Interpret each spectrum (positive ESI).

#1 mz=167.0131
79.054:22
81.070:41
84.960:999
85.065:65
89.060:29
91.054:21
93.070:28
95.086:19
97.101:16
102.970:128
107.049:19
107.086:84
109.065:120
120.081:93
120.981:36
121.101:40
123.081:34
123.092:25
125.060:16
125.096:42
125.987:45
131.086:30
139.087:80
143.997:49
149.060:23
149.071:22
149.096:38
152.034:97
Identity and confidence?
Reads as calcium adduct ion (CaC5H7N2O2+). RT = 1.3 min

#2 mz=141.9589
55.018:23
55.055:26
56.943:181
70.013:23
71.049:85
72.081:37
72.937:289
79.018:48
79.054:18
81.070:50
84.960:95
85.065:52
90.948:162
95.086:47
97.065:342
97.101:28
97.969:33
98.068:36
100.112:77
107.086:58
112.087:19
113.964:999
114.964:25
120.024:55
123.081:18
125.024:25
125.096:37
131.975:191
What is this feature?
Reads as iron adduct ion (FeC3H4NO2+). RT = 1.3 min

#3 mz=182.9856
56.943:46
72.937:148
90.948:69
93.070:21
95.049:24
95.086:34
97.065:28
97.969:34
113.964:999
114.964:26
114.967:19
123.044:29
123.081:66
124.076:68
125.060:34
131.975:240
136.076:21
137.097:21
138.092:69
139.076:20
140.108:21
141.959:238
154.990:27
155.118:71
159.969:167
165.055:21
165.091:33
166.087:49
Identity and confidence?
Likely inorganic or metal-containing ion. RT = 1.4 min

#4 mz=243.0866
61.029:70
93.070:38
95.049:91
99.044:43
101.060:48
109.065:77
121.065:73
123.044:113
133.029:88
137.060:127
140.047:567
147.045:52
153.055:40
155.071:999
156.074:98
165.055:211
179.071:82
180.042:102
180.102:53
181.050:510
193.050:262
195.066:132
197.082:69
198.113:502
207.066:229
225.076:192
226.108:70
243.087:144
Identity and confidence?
Mass differences fit H2O to 225.076, 2 H2O to 207.066. Assigned ions: 225.076 C11H13O5+, 207.066 C11H11O4+, 193.050 C10H9O4+, 181.050 C9H9O4+, 165.055 C9H9O3+, 155.071 C8H11O3+. [M+H]+ of C11H14O6; a weak lead is 2,3-dihydroxy-1-(4-hydroxy-3,5-dimethoxyphenyl)propan-1-one, COc1cc(C(=O)C(O)CO)cc(OC)c1O or something close to it. RT = 1.4 min.
Candidates for C11H14O6 [M+H]+, with the chance of each: 2,3-dihydroxy-1-(4-hydroxy-3,5-dimethoxyphenyl)propan-1-one, COc1cc(C(=O)C(O)CO)cc(OC)c1O (0.42); not listed (0.58)

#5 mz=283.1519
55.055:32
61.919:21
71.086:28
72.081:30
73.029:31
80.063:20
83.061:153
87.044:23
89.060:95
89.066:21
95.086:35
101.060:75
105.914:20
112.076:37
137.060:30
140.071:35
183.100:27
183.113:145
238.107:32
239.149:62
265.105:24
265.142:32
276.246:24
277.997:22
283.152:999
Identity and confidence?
Mass differences fit H2O to 265.142. Tentative composition C13H24NaO5+. The call may need more than this one scan. RT = 1.4 min

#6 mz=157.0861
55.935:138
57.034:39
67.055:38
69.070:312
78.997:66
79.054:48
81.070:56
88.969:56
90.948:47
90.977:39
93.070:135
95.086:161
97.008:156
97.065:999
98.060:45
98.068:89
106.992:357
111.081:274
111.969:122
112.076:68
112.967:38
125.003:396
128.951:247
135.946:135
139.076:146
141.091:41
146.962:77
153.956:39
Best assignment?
Mass differences fit H2O to 139.076, CH2O2 to 111.081, C2H4O2 to 97.065, CH2O2 + H2O to 93.070. Main product ions: 111.081 C7H11O+, 97.065 C6H9O+, 69.070 C5H9+. Likely formula C8H12O3 ([M+H]+, ion C8H13O3+). RT = 1.4 min

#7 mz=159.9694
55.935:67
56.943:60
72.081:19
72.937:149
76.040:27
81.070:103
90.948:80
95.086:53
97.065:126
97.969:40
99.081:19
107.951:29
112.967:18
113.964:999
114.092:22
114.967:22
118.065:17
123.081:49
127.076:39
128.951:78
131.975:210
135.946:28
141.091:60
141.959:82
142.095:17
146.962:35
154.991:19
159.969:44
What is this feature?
Likely inorganic or metal-containing ion. RT = 1.4 min

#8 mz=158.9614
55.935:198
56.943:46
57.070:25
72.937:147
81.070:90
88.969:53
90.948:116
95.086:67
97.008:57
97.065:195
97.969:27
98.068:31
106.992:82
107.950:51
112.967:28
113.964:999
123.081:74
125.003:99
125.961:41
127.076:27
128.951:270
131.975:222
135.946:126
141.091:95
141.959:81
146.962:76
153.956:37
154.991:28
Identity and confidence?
Likely inorganic or metal-containing ion. RT = 1.4 min

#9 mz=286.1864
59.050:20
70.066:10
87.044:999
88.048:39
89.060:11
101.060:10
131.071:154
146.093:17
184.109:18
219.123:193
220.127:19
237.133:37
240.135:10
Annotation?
Fragment formulas: 219.123 C10H19O5+, 87.044 C4H7O2+. Likely formula C11H24O7 ([M+NH4]+, ion C11H28NO7+). RT = 1.4 min.
Candidates for C11H24O7 [M+NH4]+, with the chance of each: COC(O)COCCOCCOCCOCCO (0.15); not listed (0.85)

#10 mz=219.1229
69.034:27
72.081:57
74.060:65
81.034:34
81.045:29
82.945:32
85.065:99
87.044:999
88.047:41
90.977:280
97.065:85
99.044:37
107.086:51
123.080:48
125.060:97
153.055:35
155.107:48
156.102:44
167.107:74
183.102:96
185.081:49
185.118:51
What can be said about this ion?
Peaks explained: 125.060 C7H9O2+, 87.044 C4H7O2+, 85.065 C5H9O+. Likely formula C10H18O5 ([M+H]+, ion C10H19O5+). RT = 1.4 min

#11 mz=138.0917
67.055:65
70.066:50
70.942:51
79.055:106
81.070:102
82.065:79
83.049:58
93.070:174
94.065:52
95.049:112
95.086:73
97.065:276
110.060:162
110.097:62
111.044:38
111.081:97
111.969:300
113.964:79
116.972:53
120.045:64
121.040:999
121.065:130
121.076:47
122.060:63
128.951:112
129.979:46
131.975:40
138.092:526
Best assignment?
Mass differences fit NH3 to 121.065, C2H4 to 110.060, CH3NO to 93.070. Fragment formulas: 110.060 C6H8NO+, 97.065 C6H9O+, 93.070 C7H9+. Tentative composition C8H12NO+. RT = 1.4 min

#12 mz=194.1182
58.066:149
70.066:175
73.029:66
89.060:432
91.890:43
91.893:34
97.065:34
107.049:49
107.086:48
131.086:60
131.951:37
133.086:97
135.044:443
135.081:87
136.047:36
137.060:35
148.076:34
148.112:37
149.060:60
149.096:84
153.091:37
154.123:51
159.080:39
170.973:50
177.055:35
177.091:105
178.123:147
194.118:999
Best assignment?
Mass differences fit NH3 to 177.091, CH3NO to 149.096, C2H7N to 149.060, C3H9N to 135.044. Main product ions: 177.091 C11H13O2+, 149.096 C10H13O+, 135.081 C9H11O+, 135.044 C8H7O2+, 70.066 C4H8N+, 58.066 C3H8N+. Likely formula C11H15NO2 ([M+H]+, ion C11H16NO2+). RT = 1.5 min

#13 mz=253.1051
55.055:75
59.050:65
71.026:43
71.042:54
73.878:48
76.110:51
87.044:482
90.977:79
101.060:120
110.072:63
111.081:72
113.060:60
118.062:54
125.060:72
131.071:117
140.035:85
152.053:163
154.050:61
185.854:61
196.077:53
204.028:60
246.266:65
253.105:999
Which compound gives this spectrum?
Likely formula C11H18O5 ([M+Na]+, ion C11H18NaO5+). Another ion of the same compound would help confirm this. RT = 1.5 min

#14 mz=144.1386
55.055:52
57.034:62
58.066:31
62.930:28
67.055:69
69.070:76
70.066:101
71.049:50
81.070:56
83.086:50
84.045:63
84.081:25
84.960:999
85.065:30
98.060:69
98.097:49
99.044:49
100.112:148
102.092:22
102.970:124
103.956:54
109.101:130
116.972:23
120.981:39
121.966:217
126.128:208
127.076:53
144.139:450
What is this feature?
Mass differences fit H2O to 126.128, H2O + NH3 to 109.101. Fragment formulas: 126.128 C8H16N+, 100.112 C6H14N+. Likely formula C8H17NO ([M+H]+, ion C8H18NO+). Some main peaks are unassigned, so the spectrum may be mixed. RT = 1.5 min

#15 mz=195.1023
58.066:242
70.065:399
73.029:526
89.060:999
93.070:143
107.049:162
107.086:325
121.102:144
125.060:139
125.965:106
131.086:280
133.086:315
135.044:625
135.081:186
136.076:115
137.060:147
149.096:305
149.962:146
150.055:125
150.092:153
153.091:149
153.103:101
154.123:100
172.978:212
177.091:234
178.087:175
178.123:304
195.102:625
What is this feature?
Mass differences fit H2O to 177.091, CH2O2 to 149.096, C2H4O2 to 135.081, CH2O2 + H2O to 131.086. Fragments with one fitting formula: 149.096 C10H13O+, 135.081 C9H11O+, 131.086 C10H11+, 107.086 C8H11+, 89.060 C4H9O2+, 73.029 C3H5O2+, 70.065 C4H8N+, 58.066 C3H8N+. RT = 1.5 min

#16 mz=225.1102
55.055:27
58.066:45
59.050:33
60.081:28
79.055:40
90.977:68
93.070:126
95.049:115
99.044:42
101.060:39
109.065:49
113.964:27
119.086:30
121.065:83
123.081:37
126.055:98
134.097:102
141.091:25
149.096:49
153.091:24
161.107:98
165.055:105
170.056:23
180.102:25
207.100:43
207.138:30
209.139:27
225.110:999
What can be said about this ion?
Mass differences fit H2O to 207.100. Main product ions: 95.049 C6H7O+, 93.070 C7H9+. Likely formula C10H18O4 ([M+Na]+, ion C10H18NaO4+). RT = 1.5 min

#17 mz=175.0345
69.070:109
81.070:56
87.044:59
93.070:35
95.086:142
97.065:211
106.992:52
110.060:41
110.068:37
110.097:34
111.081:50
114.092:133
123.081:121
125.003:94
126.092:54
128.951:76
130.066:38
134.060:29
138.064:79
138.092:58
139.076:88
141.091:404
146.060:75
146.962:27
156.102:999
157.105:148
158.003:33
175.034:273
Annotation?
Not annotated. RT = 1.5 min

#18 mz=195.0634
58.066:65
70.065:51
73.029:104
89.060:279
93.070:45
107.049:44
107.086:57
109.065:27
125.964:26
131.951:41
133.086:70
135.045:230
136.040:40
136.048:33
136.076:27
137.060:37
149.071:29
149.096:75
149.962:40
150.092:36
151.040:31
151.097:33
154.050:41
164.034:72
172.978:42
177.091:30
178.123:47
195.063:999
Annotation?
Fragments with one fitting formula: 109.065 C7H9O+, 107.086 C8H11+, 107.049 C7H7O+, 93.070 C7H9+, 89.060 C4H9O2+, 73.029 C3H5O2+, 58.066 C3H8N+. RT = 1.5 min

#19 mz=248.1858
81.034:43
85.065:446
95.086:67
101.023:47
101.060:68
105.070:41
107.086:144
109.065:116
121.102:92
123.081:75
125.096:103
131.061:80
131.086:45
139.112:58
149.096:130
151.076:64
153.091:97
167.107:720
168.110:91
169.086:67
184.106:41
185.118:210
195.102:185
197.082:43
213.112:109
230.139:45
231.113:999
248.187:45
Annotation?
Peaks explained: 185.118 C10H17O3+, 167.107 C10H15O2+, 149.096 C10H13O+, 109.065 C7H9O+, 107.086 C8H11+, 85.065 C5H9O+. Tentative composition C12H26NO4+. RT = 1.5 min

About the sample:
Species: Homo sapiens
Instrument: Q Exactive
Study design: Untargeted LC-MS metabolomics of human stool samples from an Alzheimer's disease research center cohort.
Sample metadata: material: stool
Dataset: U19 Stanford ADRC Samples
MassIVE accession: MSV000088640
